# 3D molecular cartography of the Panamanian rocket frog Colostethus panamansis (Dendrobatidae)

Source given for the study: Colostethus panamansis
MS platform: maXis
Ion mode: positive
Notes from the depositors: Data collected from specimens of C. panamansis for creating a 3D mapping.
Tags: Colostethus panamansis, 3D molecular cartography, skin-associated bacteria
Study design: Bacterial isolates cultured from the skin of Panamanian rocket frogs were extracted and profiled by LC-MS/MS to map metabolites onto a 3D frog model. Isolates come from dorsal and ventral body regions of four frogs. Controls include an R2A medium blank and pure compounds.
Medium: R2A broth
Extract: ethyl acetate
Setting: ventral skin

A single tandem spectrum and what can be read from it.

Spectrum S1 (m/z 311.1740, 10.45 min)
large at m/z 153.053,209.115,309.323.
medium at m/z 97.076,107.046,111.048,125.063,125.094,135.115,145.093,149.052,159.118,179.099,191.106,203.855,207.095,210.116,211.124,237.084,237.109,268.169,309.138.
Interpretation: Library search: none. No confident formula.
